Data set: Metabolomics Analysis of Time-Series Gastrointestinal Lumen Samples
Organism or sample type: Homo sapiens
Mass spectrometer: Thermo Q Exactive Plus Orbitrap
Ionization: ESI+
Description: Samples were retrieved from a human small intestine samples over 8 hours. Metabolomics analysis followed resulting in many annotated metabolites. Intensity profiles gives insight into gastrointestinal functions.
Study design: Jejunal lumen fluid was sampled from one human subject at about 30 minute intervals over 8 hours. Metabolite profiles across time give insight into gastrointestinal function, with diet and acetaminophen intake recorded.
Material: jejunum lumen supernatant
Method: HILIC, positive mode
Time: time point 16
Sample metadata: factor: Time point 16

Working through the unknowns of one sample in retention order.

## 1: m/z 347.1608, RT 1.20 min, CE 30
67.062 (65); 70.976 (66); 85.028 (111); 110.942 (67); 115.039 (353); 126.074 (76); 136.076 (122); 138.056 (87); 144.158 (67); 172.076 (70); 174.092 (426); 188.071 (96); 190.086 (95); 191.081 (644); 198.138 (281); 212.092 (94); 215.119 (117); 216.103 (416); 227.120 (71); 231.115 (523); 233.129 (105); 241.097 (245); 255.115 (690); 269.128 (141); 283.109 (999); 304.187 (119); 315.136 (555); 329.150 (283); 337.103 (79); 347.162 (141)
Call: C18H23N2O5+; most likely C18H22N2O5 as [M+H]+. No structure assigned. Confidence 0.86.
Peak formulas, by exact mass: 347.162: C18H23N2O5+ precursor; 329.150: C18H21N2O4+; 283.109: C16H15N2O3+; 269.128: C16H17N2O2+; 241.097: C14H13N2O2+; 233.129: C13H17N2O2+; 216.103: C13H14NO2+; 215.119: C13H15N2O+; 212.092: C10H14NO4+; 191.081: C10H11N2O2+; 188.071: C11H10NO2+; 174.092: C11H12NO+; 172.076: C11H10NO+; 138.056: C7H8NO2+; 136.076: C8H10NO+; 115.039: C5H7O3+; 85.028: C4H5O2+

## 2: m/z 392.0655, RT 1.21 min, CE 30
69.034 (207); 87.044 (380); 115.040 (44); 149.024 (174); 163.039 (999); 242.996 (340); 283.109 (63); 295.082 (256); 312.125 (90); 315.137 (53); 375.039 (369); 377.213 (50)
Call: Precursor loses NH3 to 375.039. Candidate ion formulas, none certain: C14H18NO10S+ (74% of fragment height); C16H15N3O7P+ (74% of fragment height). The first would be C14H14O10S as [M+NH4]+. If C14H18NO10S+: main product ions: 375.039 C14H15O10S+, 295.082 C14H15O7+, 242.996 C9H7O6S+, 163.039 C9H7O3+, 149.024 C8H5O3+, 115.040 C5H7O3+, 87.044 C4H7O2+, 69.034 C4H5O+.

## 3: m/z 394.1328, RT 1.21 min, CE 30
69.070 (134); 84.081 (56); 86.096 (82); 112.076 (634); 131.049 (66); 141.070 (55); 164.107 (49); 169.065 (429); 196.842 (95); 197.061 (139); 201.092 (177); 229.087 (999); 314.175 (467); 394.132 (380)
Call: Precursor loses SO3 to 314.175. Candidate ion formulas, none certain: C19H24NO6S+ (87% of fragment height). The first would be C19H23NO6S as [M+H]+. If C19H24NO6S+: fragments: 314.175 C19H24NO3+, 229.087 C14H13O3+, 201.092 C13H13O2+, 197.061 C13H9O2+, 169.065 C12H9O+, 164.107 C10H14NO+, 141.070 C11H9+, 131.049 C9H7O+, 112.076 C6H10NO+, 86.096 C5H12N+, 84.081 C5H10N+, 69.070 C5H9+.

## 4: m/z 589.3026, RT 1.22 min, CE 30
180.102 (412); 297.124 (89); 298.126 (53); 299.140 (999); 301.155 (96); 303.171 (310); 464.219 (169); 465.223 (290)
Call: [M+H]+ of C33H40N4O6; a weak lead is C=CC1=C(C)C(Cc2[nH]c(Cc3[nH]c(C=C4NC(=O)C(C)=C4CC)c(C)c3CCC(=O)O)c(CCC(=O)O)c2C)NC1=O or something close to it. Likely class: Tetrapyrroles and derivatives. Confidence 0.51.
Peak formulas, by exact mass: 464.219: C26H30N3O5+; 303.171: C17H23N2O3+; 301.155: C17H21N2O3+; 299.140: C17H19N2O3+; 297.124: C17H17N2O3+; 180.102: C10H14NO2+

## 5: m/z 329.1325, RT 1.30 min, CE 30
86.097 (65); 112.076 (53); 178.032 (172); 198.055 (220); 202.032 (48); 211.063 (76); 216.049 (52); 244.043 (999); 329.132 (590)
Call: C18H21N2O2S+; most likely C18H20N2O2S as [M+H]+. No structure assigned. Confidence 0.82.
Peak formulas, by exact mass: 329.132: C18H21N2O2S+ precursor; 244.043: C13H10NO2S+; 216.049: C12H10NOS+; 202.032: C11H8NOS+; 198.055: C12H8NO2+; 178.032: C9H8NOS+; 112.076: C6H10NO+; 86.097: C5H12N+

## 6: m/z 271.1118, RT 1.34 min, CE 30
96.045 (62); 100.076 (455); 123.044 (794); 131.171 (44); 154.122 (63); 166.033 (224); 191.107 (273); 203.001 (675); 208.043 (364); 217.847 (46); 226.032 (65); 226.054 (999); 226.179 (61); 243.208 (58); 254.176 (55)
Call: Ion formula probably C12H19N2O3S+. Confidence 0.60.
Peak formulas, by exact mass: 226.054: C10H12NO3S+; 208.043: C10H10NO2S+; 191.107: C12H15O2+; 166.033: C8H8NOS+; 154.122: C9H16NO+; 123.044: C7H7O2+; 100.076: C5H10NO+; 96.045: C5H6NO+

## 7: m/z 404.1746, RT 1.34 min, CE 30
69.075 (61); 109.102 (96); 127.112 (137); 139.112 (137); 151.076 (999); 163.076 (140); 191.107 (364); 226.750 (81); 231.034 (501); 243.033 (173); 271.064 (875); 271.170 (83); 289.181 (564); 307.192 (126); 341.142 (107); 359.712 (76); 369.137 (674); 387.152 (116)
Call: Precursor loses H2O + NH3 to 369.137. Fragments with one fitting formula: 151.076 C9H11O2+, 139.112 C9H15O+, 127.112 C8H15O+, 109.102 C8H13+. Candidate ion formulas, none certain: C21H27ClN3O3+ (70% of fragment height).

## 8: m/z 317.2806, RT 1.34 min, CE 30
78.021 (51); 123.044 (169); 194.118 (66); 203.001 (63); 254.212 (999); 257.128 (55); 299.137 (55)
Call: Ion formula probably C17H37N2O3+. This scan alone may not settle the call. Confidence 0.83.
Peak formulas, by exact mass: 254.212: C15H28NO2+; 123.044: C7H7O2+

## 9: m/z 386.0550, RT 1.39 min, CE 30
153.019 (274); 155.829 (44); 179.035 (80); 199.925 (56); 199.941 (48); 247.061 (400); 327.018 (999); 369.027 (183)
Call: Candidate ion formulas, none certain: C15H16NO9S+ (75% of fragment height). If C15H16NO9S+: assigned ions: 327.018 C13H11O8S+, 247.061 C13H11O5+, 179.035 C9H7O4+, 153.019 C7H5O4+.

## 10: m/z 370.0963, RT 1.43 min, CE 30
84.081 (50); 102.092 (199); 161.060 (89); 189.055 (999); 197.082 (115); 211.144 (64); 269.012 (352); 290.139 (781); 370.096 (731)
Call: Precursor loses SO3 to 290.139. Candidate ion formulas, none certain: C16H20NO7S+ (86% of fragment height). If C16H20NO7S+: peaks explained: 290.139 C16H20NO4+, 269.012 C11H9O6S+, 197.082 C10H13O4+, 189.055 C11H9O3+, 161.060 C10H9O2+, 102.092 C5H12NO+, 84.081 C5H10N+.

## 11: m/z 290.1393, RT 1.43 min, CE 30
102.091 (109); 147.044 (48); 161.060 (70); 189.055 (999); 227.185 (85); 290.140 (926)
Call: [M+H]+ of C16H19NO4; best candidate, uncertain: O=C(C=CC=Cc1ccc(O)c(O)c1)N1CCC(O)CC1. Confidence 0.70. The spectrum may be mixed.
Chance of each structure for C16H19NO4 [M+H]+: O=C(C=CC=Cc1ccc(O)c(O)c1)N1CCC(O)CC1: 0.70; something else: 0.30
Peak formulas, by exact mass: 290.140: C16H20NO4+ precursor; 189.055: C11H9O3+; 161.060: C10H9O2+; 147.044: C9H7O2+; 102.091: C5H12NO+

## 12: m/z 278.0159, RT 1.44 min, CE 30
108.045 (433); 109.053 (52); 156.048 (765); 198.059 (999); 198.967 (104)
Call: [M+H]+ of C9H11NO5S2; best candidate, uncertain: 3-(methylthio)acetaminophen sulfate, CSc1cc(NC(C)=O)ccc1OS(=O)(=O)O. Likely class: Organic sulfuric acids and derivatives. Confidence 0.58.
Chance of each structure for C9H11NO5S2 [M+H]+: 3-(methylthio)acetaminophen sulfate, CSc1cc(NC(C)=O)ccc1OS(=O)(=O)O: 0.58; something else: 0.42
Peak formulas, by exact mass: 198.059: C9H12NO2S+; 156.048: C7H10NOS+; 108.045: C6H6NO+

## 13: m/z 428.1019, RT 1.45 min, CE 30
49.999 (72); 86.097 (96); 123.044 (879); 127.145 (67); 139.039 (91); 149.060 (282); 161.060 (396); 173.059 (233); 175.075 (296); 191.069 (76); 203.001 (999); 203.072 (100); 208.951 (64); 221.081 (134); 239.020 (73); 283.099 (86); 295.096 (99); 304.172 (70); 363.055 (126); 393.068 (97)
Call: Fragments with one fitting formula: 139.039 C7H7O3+, 123.044 C7H7O2+, 86.097 C5H12N+.

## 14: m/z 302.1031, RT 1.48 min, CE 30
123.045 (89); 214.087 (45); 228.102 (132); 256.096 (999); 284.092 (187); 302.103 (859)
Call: C16H16NO5+; most likely C16H15NO5 as [M+H]+. No structure assigned.

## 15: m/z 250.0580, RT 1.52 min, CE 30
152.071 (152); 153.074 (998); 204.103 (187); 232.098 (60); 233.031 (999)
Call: Composition C8H13N2O5S+; not identified further. What was isolated is the M+1 isotope of that ion.

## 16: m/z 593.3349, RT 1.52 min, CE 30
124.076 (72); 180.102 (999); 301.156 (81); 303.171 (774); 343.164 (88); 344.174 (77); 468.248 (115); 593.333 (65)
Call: [M+H]+ of C33H44N4O6; best candidate, uncertain: Urobilinogen, CCC1=C(C)C(Cc2[nH]c(Cc3[nH]c(CC4NC(=O)C(C)=C4CC)c(C)c3CCC(=O)O)c(CCC(=O)O)c2C)NC1=O. Likely class: Tetrapyrroles and derivatives. Confidence 0.70.
Chance of each structure for C33H44N4O6 [M+H]+: Urobilinogen, CCC1=C(C)C(Cc2[nH]c(Cc3[nH]c(CC4NC(=O)C(C)=C4CC)c(C)c3CCC(=O)O)c(CCC(=O)O)c2C)NC1=O: 0.70; CCC1=C(C)C(Cc2[nH]c(Cc3[nH]c(CC4NC(=O)C(CC)=C4C)c(C)c3CCC(=O)O)c(CCC(=O)O)c2C)NC1=O: 0.06; something else: 0.24
Peak formulas, by exact mass: 593.333: C33H45N4O6+ precursor; 303.171: C17H23N2O3+; 180.102: C10H14NO2+; 124.076: C7H10NO+
